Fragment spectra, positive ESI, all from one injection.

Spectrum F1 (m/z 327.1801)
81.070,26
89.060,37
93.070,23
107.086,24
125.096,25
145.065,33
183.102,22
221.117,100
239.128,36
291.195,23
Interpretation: Ion C17H27O6+, likely [M+H]+ of C17H26O6; structure open. Estimated probability 0.77. Retention 229 s.
Annotated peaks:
  81.070 C6H9+
  89.060 C4H9O2+
  93.070 C7H9+
  107.086 C8H11+
  125.096 C8H13O+
  145.065 C10H9O+
  183.102 C10H15O3+
  221.117 C13H17O3+
  239.128 C13H19O4+ (loss of C4H8O2)

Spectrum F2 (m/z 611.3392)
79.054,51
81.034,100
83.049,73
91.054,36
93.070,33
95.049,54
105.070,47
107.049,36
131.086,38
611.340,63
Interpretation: Low-mass fragments fit 131.086 C10H11+, 107.049 C7H7O+, 105.070 C8H9+, 95.049 C6H7O+, 93.070 C7H9+, 91.054 C7H7+, 83.049 C5H7O+, 81.034 C5H5O+, 79.054 C6H7+. Retention 230 s.

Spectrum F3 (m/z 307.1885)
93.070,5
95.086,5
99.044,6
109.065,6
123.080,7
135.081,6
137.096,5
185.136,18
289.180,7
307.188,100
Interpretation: Low-mass fragments fit 109.065 C7H9O+, 99.044 C5H7O2+, 95.086 C7H11+, 93.070 C7H9+. Retention 231 s.

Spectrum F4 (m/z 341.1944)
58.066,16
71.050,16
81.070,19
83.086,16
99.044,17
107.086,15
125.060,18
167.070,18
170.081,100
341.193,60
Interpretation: Low-mass fragments fit 125.060 C7H9O2+, 107.086 C8H11+, 99.044 C5H7O2+, 83.086 C6H11+, 81.070 C6H9+, 71.050 C4H7O+, 58.066 C3H8N+. Retention 232 s.

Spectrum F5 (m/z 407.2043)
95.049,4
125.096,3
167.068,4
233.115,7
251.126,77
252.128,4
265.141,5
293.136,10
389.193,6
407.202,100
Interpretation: Ion formula probably C20H32NaO7+. Estimated probability 0.61. Retention 233 s.
Annotated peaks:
  95.049 C6H7O+
  125.096 C8H13O+
  167.068 C7H12NaO3+
  233.115 C12H18NaO3+
  251.126 C12H20NaO4+
  265.141 C13H22NaO4+
  293.136 C14H22NaO5+
  389.193 C20H30NaO6+ (loss of H2O)
  407.202 C20H32NaO7+ (precursor)

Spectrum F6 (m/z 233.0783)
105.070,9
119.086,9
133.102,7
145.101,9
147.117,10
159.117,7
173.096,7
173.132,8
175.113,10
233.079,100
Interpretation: Ion formula probably C11H14NaO4+. Estimated probability 0.59. Retention 234 s.
Annotated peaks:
  105.070 C8H9+
  119.086 C9H11+
  233.079 C11H14NaO4+ (precursor)

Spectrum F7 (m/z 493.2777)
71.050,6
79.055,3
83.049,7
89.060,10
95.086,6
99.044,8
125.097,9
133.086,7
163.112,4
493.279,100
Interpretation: Ion formula probably C27H41O8+. Estimated probability 0.69. Retention 234 s.
Annotated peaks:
  71.050 C4H7O+
  79.055 C6H7+
  83.049 C5H7O+
  95.086 C7H11+
  99.044 C5H7O2+
  125.097 C8H13O+
  163.112 C11H15O+
  493.279 C27H41O8+ (precursor)

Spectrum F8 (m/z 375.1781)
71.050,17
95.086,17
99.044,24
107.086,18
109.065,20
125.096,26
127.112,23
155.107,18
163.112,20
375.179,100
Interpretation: Low-mass fragments fit 163.112 C11H15O+, 155.107 C9H15O2+, 127.112 C8H15O+, 125.096 C8H13O+, 109.065 C7H9O+, 107.086 C8H11+, 99.044 C5H7O2+, 95.086 C7H11+, 71.050 C4H7O+. Ranked ion formulas (unconfirmed): C19H28NaO6+, score 0.11. Retention 236 s.

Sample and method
Acquired on: Q Exactive
Sample: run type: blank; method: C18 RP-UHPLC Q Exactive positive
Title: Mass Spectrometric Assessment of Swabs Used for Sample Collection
